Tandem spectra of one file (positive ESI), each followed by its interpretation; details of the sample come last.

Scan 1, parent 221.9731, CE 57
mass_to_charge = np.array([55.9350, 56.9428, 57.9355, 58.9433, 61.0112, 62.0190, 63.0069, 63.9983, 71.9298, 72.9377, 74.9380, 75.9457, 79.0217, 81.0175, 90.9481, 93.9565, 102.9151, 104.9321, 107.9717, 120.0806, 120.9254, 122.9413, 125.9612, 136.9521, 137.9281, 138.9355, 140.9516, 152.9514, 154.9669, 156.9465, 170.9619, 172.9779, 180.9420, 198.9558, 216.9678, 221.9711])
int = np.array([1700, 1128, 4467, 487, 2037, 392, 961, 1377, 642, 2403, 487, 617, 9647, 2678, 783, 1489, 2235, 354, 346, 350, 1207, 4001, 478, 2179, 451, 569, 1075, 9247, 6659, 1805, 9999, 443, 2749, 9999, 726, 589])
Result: Reads as inorganic or metal-containing ion. It comes off at 0.6 min.

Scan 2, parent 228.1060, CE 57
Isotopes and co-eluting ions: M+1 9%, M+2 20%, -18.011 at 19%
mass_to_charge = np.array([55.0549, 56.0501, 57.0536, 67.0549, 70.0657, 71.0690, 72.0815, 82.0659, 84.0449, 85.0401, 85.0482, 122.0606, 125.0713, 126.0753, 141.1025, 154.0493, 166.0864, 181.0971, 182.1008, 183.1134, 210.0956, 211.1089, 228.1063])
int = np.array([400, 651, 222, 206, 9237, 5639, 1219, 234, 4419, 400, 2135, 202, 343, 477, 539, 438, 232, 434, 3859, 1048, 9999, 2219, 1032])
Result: The ion is C10H15N2O4+. What was isolated is the M+1 isotope of that ion. It comes off at 1.1 min.

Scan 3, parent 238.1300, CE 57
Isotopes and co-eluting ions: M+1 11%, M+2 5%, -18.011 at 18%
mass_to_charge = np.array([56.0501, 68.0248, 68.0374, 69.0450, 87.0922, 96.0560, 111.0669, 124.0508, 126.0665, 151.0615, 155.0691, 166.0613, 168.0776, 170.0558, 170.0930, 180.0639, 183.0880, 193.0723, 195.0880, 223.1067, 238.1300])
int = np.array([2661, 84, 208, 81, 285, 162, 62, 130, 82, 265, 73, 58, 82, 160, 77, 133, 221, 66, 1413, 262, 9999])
label = ["C3H6N+", "", "", "", "C4H11N2+", "C4H6N3+", "", "C5H6N3O+", "", "C6H7N4O+ (C4H9NO lost)", "", "", "", "", "", "", "C7H11N4O2+ (C3H5N lost)", "", "C8H11N4O2+ (C2H5N lost)", "", "precursor"]
Result: Tentative composition C10H16N5O2+. It comes off at 1.1 min.

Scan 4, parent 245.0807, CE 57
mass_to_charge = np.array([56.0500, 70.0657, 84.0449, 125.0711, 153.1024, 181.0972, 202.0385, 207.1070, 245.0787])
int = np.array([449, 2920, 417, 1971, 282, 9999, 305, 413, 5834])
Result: Small ions: 125.0711 C6H9N2O+, 70.0657 C4H8N+. Possible markers: 70.0657 (proline immonium). No formula scored well. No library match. The spectrum may be mixed. It comes off at 1.2 min.

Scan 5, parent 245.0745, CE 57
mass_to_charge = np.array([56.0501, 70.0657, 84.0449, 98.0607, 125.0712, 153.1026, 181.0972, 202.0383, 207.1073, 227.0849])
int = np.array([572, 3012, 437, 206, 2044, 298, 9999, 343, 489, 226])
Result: Small ions: 56.0501 C3H6N+. No formula scored well. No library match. The spectrum may be mixed. It comes off at 1.2 min.

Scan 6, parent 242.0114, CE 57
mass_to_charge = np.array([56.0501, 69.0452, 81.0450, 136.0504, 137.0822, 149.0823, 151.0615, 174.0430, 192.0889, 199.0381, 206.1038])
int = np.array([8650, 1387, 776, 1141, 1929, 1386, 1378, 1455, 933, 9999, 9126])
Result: Small ions: 56.0501 C3H6N+. No formula scored well. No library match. The spectrum may be mixed. It comes off at 1.2 min.

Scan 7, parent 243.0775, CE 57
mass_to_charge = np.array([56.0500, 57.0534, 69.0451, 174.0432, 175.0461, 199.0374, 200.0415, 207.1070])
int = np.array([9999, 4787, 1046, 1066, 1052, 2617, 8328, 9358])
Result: Small ions: 69.0451 C3H5N2+, 56.0500 C3H6N+. No formula scored well. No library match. The spectrum may be mixed. It comes off at 1.3 min.

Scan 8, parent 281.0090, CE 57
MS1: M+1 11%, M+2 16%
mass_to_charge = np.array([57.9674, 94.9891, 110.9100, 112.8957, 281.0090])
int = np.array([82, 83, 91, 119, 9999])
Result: Reads as inorganic or metal-containing ion. It comes off at 2.3 min.

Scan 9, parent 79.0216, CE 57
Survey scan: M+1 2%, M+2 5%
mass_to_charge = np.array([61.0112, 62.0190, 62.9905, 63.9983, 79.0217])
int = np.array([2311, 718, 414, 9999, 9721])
label = ["C2H5S+ (H2O lost)", "", "CH3OS+ (CH4 lost)", "", "precursor"]
Result: Best structure, with high confidence: Dimethyl sulfoxide, C[S+](C)[O-] (C2H6OS, [M+H]+). It comes off at 3.8 min.
Chance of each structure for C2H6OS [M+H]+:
Dimethyl sulfoxide, C[S+](C)[O-] (90%)
none of these (10%)

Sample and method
Mass spectrometer: Thermo Q Exactive HF hybrid Orbitrap
Dose: 20 µM
Material: bacterial growth medium
Treatment: Moxonidinehydrochloride
Run type: medium control
Medium: Brain Heart Infusion
Sample: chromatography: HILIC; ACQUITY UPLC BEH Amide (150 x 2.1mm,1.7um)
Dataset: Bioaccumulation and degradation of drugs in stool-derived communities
